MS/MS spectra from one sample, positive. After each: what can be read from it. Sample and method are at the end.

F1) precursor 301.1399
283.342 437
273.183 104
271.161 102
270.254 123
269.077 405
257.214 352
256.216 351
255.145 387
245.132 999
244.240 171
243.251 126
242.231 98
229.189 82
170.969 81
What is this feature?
The ion is C16H22NaO4+. This ion alone may not settle the call. Some main peaks are unassigned, so the spectrum may be mixed. Observed at 721 s.

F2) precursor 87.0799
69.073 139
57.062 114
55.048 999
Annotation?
Tentative composition C5H11O+. A better scan would help confirm this. Some main peaks are unassigned, so the spectrum may be mixed. Observed at 721 s.

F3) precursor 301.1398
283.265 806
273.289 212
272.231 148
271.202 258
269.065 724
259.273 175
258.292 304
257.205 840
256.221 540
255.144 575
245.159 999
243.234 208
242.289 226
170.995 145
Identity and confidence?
Tentative composition C16H22NaO4+. This ion alone may not settle the call. Some main peaks are unassigned, so the spectrum may be mixed. Observed at 722 s.

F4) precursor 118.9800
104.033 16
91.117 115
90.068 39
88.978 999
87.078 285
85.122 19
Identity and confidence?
Likely inorganic or metal-containing ion. A better scan would help confirm this. Observed at 722 s.

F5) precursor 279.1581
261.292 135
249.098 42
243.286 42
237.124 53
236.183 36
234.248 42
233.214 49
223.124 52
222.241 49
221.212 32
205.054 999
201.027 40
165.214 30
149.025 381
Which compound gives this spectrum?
Tentative composition C16H23O4+. A better scan would help confirm this. Some main peaks are unassigned, so the spectrum may be mixed. Observed at 723 s.

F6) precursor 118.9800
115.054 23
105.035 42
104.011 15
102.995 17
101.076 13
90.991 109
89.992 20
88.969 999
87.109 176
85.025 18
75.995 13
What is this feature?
Likely inorganic or metal-containing ion. A better scan would help confirm this. Observed at 724 s.

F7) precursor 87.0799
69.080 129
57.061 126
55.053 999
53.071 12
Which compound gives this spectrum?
Tentative composition C5H11O+. A better scan would help confirm this. Observed at 725 s.
Possible structures for C5H10O [M+H]+ (probability): 2-methylbutanal, CCC(C)C=O 18% | Methyl isopropyl ketone, CC(=O)C(C)C 3% | 2-Pentanone, CCCC(C)=O 3% | none of these 76%

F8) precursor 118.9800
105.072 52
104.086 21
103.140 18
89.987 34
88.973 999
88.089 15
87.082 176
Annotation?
Likely inorganic or metal-containing ion. A better scan would help confirm this. Observed at 726 s.

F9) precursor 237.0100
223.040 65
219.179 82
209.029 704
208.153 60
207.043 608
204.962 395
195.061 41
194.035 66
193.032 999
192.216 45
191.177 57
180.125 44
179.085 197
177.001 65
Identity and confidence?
Likely inorganic or metal-containing ion. A better scan would help confirm this. Observed at 728 s.

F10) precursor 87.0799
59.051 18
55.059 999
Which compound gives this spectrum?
The ion is C5H11O+. A better scan would help confirm this. Some main peaks are unassigned, so the spectrum may be mixed. Observed at 728 s.

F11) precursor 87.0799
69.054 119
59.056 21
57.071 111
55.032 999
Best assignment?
The ion is C5H11O+. A better scan would help confirm this. Some main peaks are unassigned, so the spectrum may be mixed. Observed at 729 s.

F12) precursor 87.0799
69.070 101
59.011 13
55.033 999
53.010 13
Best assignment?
The ion is C5H11O+. A better scan would help confirm this. Some main peaks are unassigned, so the spectrum may be mixed. Observed at 734 s.

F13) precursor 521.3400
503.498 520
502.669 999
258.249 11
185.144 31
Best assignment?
Tentative composition C26H51NO7P+. The selected precursor is its M+1 isotope peak. Observed at 737 s.

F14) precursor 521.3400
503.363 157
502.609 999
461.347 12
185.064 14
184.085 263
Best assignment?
Tentative composition C26H51NO7P+. The selected precursor is its M+1 isotope peak. Observed at 738 s.

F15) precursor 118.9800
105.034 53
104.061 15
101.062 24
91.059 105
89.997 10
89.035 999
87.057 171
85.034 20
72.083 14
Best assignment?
Likely inorganic or metal-containing ion. A better scan would help confirm this. Observed at 755 s.

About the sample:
Sample origin: Homo sapiens
Acquired on: LTQ Orbitrap Velos (Thermo Scientific)
Preparation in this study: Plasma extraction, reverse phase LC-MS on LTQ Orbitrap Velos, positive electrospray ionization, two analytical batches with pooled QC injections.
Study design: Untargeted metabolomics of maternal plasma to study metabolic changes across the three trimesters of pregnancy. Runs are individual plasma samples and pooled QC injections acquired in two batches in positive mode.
Material: maternal plasma
Title: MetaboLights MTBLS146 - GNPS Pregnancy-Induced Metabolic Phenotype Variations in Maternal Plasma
